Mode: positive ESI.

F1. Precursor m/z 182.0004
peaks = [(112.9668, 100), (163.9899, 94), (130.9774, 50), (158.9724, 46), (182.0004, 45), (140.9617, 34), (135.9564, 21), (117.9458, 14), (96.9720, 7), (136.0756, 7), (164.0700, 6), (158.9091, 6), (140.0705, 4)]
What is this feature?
Tentative composition C8H5ClNO2+. (p = 0.57). Elutes at 28 s.
Assigned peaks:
- 182.0004 precursor
- 130.9774 C4H2ClNO2+•
- 112.9668 C4ClNO+•

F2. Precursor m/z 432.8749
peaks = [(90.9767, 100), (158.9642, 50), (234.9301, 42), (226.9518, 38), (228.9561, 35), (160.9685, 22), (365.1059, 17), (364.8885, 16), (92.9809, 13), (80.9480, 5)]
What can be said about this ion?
Reads as inorganic or metal-containing ion. (p = 0.65). Elutes at 37 s.

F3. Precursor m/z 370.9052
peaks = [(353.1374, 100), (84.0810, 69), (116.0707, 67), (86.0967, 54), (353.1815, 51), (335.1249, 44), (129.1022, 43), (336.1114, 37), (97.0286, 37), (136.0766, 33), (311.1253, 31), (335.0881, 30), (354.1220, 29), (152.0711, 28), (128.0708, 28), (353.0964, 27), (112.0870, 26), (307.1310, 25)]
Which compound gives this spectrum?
Fragments with one fitting formula: 152.0711 C8H10NO2+, 129.1022 C6H13N2O+, 128.0708 C6H10NO2+, 116.0707 C5H10NO2+, 112.0870 C5H10N3+, 97.0286 C5H5O2+, 86.0967 C5H12N+, 84.0810 C5H10N+. Elutes at 39 s.

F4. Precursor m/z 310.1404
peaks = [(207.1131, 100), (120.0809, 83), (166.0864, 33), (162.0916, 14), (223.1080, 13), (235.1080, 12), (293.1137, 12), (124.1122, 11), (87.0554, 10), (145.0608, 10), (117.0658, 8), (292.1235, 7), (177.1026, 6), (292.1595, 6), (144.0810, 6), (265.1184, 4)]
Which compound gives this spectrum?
Likely Ser-Phe-Gly, NC(CO)C(=O)NC(Cc1ccccc1)C(=O)NCC(=O)O or a close isomer (C14H19N3O5, [M+H]+). Class: Polypeptides. (p = 0.70). Elutes at 42 s.
Assigned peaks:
- 293.1137 C14H17N2O5+ loss of NH3
- 265.1184 C13H17N2O4+ loss of CH3NO
- 235.1080 C12H15N2O3+ loss of C2H5NO2
- 223.1080 C11H15N2O3+ loss of C3H5NO2
- 207.1131 C11H15N2O2+ loss of C3H5NO3
- 177.1026 C10H13N2O+ loss of C4H7NO4
- 166.0864 C9H12NO2+ loss of C5H8N2O3
- 162.0916 C10H12NO+ loss of C4H8N2O4
- 145.0608 C5H9N2O3+ loss of C9H11NO2
- 144.0810 C10H10N+ loss of C4H10N2O5
- 124.1122 C8H14N+ loss of C6H6N2O5
- 120.0809 C8H10N+ loss of C6H10N2O5
- 117.0658 C4H9N2O2+ loss of C10H11NO3
- 87.0554 C3H7N2O+
Candidates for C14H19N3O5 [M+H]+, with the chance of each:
- Ser-Phe-Gly, NC(CO)C(=O)NC(Cc1ccccc1)C(=O)NCC(=O)O (0.70)
- something else (0.30)

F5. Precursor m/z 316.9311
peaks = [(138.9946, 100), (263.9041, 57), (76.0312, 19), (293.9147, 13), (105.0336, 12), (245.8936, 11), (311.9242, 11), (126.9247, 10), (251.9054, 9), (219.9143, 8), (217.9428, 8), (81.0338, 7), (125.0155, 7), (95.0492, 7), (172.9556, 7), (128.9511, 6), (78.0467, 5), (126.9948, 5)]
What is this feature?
Fragments with one fitting formula: 95.0492 C6H7O+, 81.0338 C5H5O+. Elutes at 52 s.

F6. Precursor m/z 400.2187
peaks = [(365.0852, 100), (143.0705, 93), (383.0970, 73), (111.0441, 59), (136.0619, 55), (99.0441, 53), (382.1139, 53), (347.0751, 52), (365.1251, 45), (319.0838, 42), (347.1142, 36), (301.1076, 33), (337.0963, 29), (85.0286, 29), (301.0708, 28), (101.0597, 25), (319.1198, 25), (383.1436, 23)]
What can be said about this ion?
Fragments with one fitting formula: 143.0705 C7H11O3+, 136.0619 C5H6N5+, 111.0441 C6H7O2+, 101.0597 C5H9O2+, 99.0441 C5H7O2+, 85.0286 C4H5O2+. Elutes at 59 s.

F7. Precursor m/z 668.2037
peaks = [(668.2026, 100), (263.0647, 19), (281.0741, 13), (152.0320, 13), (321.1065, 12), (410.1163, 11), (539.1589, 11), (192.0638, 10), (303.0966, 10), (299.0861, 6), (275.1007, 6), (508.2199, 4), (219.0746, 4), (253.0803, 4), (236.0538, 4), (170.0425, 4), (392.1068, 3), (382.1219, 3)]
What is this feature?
Likely formula C25H35N5O15 ([M+Na]+, ion C25H35N5NaO15+). Class: Carboxylic acids and derivatives. Another ion of the same compound would help confirm this. (p = 0.89). Elutes at 60 s.
Assigned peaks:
- 668.2026 precursor
- 539.1589 C20H28N4NaO12+ loss of C5H7NO3
- 321.1065 C13H18N2NaO6+
- 275.1007 C12H16N2NaO4+
- 263.0647 C10H12N2NaO5+
- 253.0803 C9H14N2NaO5+
- 219.0746 C9H12N2NaO3+
- 192.0638 C8H11NNaO3+
- 170.0425 C5H9NNaO4+
- 152.0320 C5H7NNaO3+

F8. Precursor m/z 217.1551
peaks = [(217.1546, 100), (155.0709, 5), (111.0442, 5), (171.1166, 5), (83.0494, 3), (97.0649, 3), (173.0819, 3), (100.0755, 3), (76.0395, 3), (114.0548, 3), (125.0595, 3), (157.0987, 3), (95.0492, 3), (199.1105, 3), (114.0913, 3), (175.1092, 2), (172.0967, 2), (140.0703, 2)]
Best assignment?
Likely formula C10H20N2O3 ([M+H]+, ion C10H21N2O3+). A better scan would help confirm this. (p = 0.84). Elutes at 67 s.
Assigned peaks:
- 217.1546 precursor
- 172.0967 C8H14NO3+ loss of C2H7N
- 140.0703 C7H10NO2+ loss of C3H11NO
- 125.0595 C7H9O2+ loss of C3H12N2O
- 114.0913 C6H12NO+ loss of C4H9NO2
- 114.0548 C5H8NO2+ loss of C5H13NO
- 111.0442 C6H7O2+ loss of C4H14N2O
- 100.0755 C5H10NO+ loss of C5H11NO2
- 97.0649 C6H9O+ loss of C4H12N2O2
- 95.0492 C6H7O+ loss of C4H14N2O2
- 83.0494 C5H7O+ loss of C5H14N2O2
- 76.0395 C2H6NO2+ loss of C8H15NO
Candidates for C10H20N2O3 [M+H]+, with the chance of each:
- 4-(6-aminohexylamino)-4-oxobutanoic acid, NCCCCCCNC(=O)CCC(=O)O (in silico) (0.14)
- something else (0.86)

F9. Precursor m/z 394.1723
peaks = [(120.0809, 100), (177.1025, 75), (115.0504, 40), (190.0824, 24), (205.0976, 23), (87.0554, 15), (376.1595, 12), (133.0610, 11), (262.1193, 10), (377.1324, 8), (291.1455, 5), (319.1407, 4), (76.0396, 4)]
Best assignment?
Tentatively NCC(=O)NC(Cc1ccccc1)C(=O)NCC(=O)NCC(=O)NCC(=O)O or a related isomer (C17H23N5O6, [M+H]+). (p = 0.52). Elutes at 135 s.
Assigned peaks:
- 319.1407 C15H19N4O4+ loss of C2H5NO2
- 291.1455 C14H19N4O3+ loss of C3H5NO3
- 262.1193 C13H16N3O3+ loss of C4H8N2O3
- 205.0976 C11H13N2O2+ loss of C6H11N3O4
- 190.0824 C6H12N3O4+
- 177.1025 C10H13N2O+
- 133.0610 C4H9N2O3+
- 120.0809 C8H10N+
- 115.0504 C4H7N2O2+
- 87.0554 C3H7N2O+
- 76.0396 C2H6NO2+
Candidates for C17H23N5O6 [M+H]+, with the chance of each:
- NCC(=O)NC(Cc1ccccc1)C(=O)NCC(=O)NCC(=O)NCC(=O)O (0.34)
- something else (0.66)

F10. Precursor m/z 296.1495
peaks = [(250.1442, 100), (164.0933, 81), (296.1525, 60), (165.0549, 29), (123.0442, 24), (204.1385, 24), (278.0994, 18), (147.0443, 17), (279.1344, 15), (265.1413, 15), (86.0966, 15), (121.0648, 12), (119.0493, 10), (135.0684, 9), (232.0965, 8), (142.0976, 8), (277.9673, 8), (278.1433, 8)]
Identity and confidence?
Precursor loses CH2O2 to 250.1442. Fragments with one fitting formula: 164.0933 C7H10N5+, 142.0976 C6H12N3O+, 123.0442 C7H7O2+, 121.0648 C8H9O+, 86.0966 C5H12N+. Elutes at 150 s.

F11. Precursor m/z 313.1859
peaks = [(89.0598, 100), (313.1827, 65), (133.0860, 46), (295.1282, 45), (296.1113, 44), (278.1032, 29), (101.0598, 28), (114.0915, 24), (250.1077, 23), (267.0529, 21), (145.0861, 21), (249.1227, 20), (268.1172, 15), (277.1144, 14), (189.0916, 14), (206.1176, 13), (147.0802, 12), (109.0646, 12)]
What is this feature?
Fragments with one fitting formula: 133.0860 C6H13O3+, 114.0915 C6H12NO+, 109.0646 C7H9O+, 101.0598 C5H9O2+, 89.0598 C4H9O2+. Elutes at 164 s.

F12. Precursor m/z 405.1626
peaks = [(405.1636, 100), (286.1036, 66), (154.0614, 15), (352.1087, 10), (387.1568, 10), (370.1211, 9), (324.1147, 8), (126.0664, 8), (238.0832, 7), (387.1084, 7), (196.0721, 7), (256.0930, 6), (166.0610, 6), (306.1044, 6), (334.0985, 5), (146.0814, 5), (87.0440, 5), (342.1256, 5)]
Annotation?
Fragments with one fitting formula: 154.0614 C6H8N3O2+, 146.0814 C6H12NO3+, 126.0664 C5H8N3O+, 87.0440 C4H7O2+. Elutes at 185 s.

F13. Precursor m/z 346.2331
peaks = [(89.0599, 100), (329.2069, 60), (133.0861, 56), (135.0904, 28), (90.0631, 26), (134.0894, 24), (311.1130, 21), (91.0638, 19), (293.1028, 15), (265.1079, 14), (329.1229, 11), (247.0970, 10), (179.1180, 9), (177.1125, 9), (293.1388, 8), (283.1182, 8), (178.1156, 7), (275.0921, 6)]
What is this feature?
Ranked ion formulas (unconfirmed): C16H32N3O5+ (37% of fragment height). If right, neutral C16H31N3O5, [M+H]+. Under C16H32N3O5+: main product ions: 329.2069 C16H29N2O5+, 179.1180 C10H15N2O+, 177.1125 C8H17O4+, 133.0861 C6H13O3+, 89.0599 C4H9O2+. Precursor loses NH3 to 329.2069. Elutes at 200 s.

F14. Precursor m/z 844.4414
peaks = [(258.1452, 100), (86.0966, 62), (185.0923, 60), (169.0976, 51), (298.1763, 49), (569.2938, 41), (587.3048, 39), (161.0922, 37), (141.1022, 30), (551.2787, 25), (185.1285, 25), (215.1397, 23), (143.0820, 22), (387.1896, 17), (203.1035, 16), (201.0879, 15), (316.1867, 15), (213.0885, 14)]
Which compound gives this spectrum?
Fragments with one fitting formula: 169.0976 C8H13N2O2+, 161.0922 C6H13N2O3+, 143.0820 C6H11N2O2+, 141.1022 C7H13N2O+, 86.0966 C5H12N+. Elutes at 207 s.

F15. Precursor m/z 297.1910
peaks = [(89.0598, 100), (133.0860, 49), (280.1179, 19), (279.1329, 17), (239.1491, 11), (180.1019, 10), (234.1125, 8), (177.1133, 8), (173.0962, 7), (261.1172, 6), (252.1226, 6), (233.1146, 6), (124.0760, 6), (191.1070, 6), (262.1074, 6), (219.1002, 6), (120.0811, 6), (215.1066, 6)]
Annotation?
Likely formula C13H28O7 ([M+H]+, ion C13H29O7+). A better scan would help confirm this. (p = 0.90). Elutes at 208 s.
Assigned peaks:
- 239.1491 C10H23O6+ loss of C3H6O
- 177.1133 C8H17O4+ loss of C5H12O3
- 133.0860 C6H13O3+ loss of C7H16O4
- 89.0598 C4H9O2+

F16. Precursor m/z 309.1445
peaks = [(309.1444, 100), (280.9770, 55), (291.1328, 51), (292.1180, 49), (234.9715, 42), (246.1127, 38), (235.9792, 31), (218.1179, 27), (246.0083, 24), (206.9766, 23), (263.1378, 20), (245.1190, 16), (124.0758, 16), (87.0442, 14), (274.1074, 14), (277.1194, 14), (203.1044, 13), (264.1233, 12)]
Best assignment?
Tentative composition C15H21N2O5+. (p = 0.79). Elutes at 235 s.
Assigned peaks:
- 309.1444 precursor
- 292.1180 C15H18NO5+ loss of NH3
- 277.1194 C14H17N2O4+ loss of CH4O
- 274.1074 C15H16NO4+ loss of H2O + NH3
- 264.1233 C14H18NO4+ loss of CH3NO
- 246.1127 C14H16NO3+ loss of CH5NO2
- 218.1179 C13H16NO2+ loss of C2H5NO3
- 124.0758 C7H10NO+ loss of C8H11NO4
- 87.0442 C4H7O2+

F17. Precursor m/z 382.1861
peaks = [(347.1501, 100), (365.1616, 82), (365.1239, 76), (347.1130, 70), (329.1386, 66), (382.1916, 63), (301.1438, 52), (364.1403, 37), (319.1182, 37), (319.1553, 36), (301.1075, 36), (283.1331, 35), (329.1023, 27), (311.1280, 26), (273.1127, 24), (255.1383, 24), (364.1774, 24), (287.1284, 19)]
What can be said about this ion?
Precursor loses H2O + NH3 to 347.1501. Elutes at 258 s.

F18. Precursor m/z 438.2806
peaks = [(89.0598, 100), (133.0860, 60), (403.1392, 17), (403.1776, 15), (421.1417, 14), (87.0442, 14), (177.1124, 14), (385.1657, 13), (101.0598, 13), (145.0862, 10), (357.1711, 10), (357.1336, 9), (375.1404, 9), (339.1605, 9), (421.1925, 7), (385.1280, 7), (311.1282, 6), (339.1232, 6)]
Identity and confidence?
Fragments with one fitting formula: 145.0862 C7H13O3+, 133.0860 C6H13O3+, 101.0598 C5H9O2+, 89.0598 C4H9O2+, 87.0442 C4H7O2+. Elutes at 303 s.

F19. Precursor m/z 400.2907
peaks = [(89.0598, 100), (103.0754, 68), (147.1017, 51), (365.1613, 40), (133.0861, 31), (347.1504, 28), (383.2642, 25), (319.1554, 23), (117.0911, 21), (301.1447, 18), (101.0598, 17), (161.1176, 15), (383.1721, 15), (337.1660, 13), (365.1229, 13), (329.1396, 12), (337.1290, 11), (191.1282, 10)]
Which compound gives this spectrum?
Likely formula C18H38O8 ([M+NH4]+, ion C18H42NO8+). (p = 0.86). Elutes at 320 s.
Assigned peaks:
- 383.2642 C18H39O8+ loss of NH3
- 191.1282 C9H19O4+
- 161.1176 C8H17O3+
- 147.1017 C7H15O3+
- 133.0861 C6H13O3+
- 117.0911 C6H13O2+
- 103.0754 C5H11O2+
- 101.0598 C5H9O2+
- 89.0598 C4H9O2+

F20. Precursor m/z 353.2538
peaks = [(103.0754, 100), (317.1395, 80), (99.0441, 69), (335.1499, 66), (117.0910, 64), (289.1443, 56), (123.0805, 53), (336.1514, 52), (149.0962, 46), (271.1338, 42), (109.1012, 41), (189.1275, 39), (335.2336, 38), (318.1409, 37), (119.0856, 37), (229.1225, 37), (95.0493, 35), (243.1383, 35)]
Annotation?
Fragments with one fitting formula: 149.0962 C10H13O+, 123.0805 C8H11O+, 119.0856 C9H11+, 117.0910 C6H13O2+, 109.1012 C8H13+, 103.0754 C5H11O2+, 99.0441 C5H7O2+, 95.0493 C6H7O+. Elutes at 344 s.

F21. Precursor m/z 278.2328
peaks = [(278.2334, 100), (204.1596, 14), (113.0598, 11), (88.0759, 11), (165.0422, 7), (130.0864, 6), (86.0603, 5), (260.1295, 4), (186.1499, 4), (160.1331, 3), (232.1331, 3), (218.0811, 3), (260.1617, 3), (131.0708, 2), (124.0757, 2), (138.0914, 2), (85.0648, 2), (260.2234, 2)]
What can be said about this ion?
Likely formula C14H31NO4 ([M+H]+, ion C14H32NO4+). (p = 0.88). Elutes at 346 s.
Assigned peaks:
- 278.2334 precursor
- 204.1596 C10H22NO3+ loss of C4H10O
- 160.1331 C8H18NO2+ loss of C6H14O2
- 138.0914 C8H12NO+ loss of C6H20O3
- 131.0708 C6H11O3+ loss of C8H21NO
- 130.0864 C6H12NO2+ loss of C8H20O2
- 124.0757 C7H10NO+ loss of C7H22O3
- 113.0598 C6H9O2+ loss of C8H23NO2
- 88.0759 C4H10NO+ loss of C10H22O3
- 86.0603 C4H8NO+ loss of C10H24O3
- 85.0648 C5H9O+ loss of C9H23NO3
Candidates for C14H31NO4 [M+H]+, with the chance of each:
- 1-butoxy-3-[(3-butoxy-2-hydroxypropyl)amino]propan-2-ol, CCCCOCC(O)CNCC(O)COCCCC (0.26)
- something else (0.74)

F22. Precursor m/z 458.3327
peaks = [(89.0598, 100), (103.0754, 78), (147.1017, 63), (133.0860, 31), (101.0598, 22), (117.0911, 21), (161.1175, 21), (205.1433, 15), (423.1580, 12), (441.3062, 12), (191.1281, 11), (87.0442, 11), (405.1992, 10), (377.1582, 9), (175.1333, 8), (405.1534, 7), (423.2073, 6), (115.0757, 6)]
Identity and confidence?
Likely formula C21H44O9 ([M+NH4]+, ion C21H48NO9+). Class: Organooxygen compounds. (p = 0.89). Elutes at 362 s.
Assigned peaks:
- 441.3062 C21H45O9+ loss of NH3
- 205.1433 C10H21O4+
- 191.1281 C9H19O4+
- 175.1333 C9H19O3+
- 161.1175 C8H17O3+
- 147.1017 C7H15O3+
- 133.0860 C6H13O3+
- 117.0911 C6H13O2+
- 115.0757 C6H11O2+
- 103.0754 C5H11O2+
- 101.0598 C5H9O2+
- 89.0598 C4H9O2+
- 87.0442 C4H7O2+

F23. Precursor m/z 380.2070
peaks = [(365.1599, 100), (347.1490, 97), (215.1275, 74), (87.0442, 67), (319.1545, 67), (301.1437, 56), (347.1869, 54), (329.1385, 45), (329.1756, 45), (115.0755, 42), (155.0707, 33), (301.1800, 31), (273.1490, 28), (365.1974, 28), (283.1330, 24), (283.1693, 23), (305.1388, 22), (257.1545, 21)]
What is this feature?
Likely formula C20H26O6 ([M+NH4]+, ion C20H30NO6+). (p = 0.81). Elutes at 374 s.
Assigned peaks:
- 319.1545 C18H23O5+ loss of C2H7NO
- 305.1388 C17H21O5+ loss of C3H9NO
- 301.1800 C19H25O3+ loss of CH5NO3
- 301.1437 C18H21O4+ loss of C2H9NO2
- 283.1693 C19H23O2+ loss of CH7NO4
- 283.1330 C18H19O3+ loss of C2H11NO3
- 273.1490 C17H21O3+ loss of C3H9NO3
- 257.1545 C17H21O2+ loss of C3H9NO4
- 215.1275 C11H19O4+ loss of C9H11NO2
- 155.0707 C8H11O3+
- 115.0755 C6H11O2+
- 87.0442 C4H7O2+

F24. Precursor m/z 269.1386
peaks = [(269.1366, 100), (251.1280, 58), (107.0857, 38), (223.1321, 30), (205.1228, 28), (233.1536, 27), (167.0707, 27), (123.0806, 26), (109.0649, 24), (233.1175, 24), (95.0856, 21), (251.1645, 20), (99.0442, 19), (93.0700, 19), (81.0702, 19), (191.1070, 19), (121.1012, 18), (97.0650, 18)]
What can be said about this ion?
Precursor loses H2O to 251.1280, CH2O2 to 223.1321, CH2O2 + H2O to 205.1228, C6H10O5 to 107.0857. Fragments with one fitting formula: 167.0707 C9H11O3+, 123.0806 C8H11O+, 121.1012 C9H13+, 109.0649 C7H9O+, 107.0857 C8H11+, 99.0442 C5H7O2+, 97.0650 C6H9O+, 95.0856 C7H11+, 93.0700 C7H9+, 81.0702 C6H9+. Elutes at 382 s.

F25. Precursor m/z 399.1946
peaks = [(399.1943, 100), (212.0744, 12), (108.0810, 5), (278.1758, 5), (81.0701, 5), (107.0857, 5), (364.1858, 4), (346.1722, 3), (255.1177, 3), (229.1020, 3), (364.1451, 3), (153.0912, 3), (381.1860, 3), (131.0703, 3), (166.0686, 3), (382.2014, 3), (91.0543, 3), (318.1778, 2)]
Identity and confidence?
Ranked ion formulas (unconfirmed): C19H31N2O5S+ (73% of fragment height). Fragments with one fitting formula: 131.0703 C6H11O3+, 108.0810 C7H10N+, 107.0857 C8H11+, 91.0543 C7H7+, 81.0701 C6H9+. Elutes at 385 s.

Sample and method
Source given for the study: environmental samples
Mass spectrometer: Q Exactive
Study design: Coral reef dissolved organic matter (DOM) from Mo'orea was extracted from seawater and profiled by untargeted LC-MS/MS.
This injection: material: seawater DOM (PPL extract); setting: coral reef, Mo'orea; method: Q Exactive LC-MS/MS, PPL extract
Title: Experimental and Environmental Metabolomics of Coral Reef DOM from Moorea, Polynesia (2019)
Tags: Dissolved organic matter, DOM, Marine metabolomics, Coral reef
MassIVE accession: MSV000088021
